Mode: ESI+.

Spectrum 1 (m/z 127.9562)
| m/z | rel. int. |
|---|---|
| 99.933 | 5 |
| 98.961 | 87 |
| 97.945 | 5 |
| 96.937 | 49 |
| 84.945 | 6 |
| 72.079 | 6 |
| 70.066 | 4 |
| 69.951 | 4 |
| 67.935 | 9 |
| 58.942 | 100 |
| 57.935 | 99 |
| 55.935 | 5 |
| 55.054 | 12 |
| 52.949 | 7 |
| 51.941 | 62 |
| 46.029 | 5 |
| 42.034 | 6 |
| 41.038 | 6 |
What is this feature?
Likely inorganic or metal-containing ion. RT = 4506 s

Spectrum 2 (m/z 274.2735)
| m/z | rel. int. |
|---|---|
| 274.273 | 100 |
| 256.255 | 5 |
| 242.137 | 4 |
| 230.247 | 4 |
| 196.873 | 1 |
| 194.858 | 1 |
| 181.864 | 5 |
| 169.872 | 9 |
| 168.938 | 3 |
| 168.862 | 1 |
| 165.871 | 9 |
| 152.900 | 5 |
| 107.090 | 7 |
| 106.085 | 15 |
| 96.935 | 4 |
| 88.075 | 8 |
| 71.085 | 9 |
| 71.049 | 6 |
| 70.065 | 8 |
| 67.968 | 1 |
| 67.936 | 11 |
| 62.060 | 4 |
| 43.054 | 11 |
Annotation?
Composition C16H36NO2+; not identified further. RT = 4514 s.
Assigned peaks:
- 43.054 = C3H7+
- 62.060 = C2H8NO+
- 70.065 = C4H8N+
- 71.049 = C4H7O+
- 71.085 = C5H11+
- 88.075 = C4H10NO+
- 106.085 = C4H12NO2+
- 230.247 = C14H32NO+ (loss of C2H4O)
- 274.273 = C16H36NO2+ precursor
Candidates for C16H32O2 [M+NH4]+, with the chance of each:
- Palmitic acid, CCCCCCCCCCCCCCCC(=O)O: 30%
- Methyl pentadecanoate, CCCCCCCCCCCCCCC(=O)OC: 4%
- something else: 66%

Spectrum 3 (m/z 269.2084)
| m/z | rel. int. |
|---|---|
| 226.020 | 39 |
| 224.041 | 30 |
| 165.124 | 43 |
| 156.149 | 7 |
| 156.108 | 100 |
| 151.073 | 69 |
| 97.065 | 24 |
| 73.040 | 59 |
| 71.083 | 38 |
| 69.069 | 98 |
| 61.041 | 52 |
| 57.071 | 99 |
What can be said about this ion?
By mass alone: 69.069 C5H9+, 57.071 C4H9+. No confident formula. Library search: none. RT = 4504 s

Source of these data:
Organism or sample type: Homo sapiens
MS platform: 6545 Q-TOF LC/MS
Dataset: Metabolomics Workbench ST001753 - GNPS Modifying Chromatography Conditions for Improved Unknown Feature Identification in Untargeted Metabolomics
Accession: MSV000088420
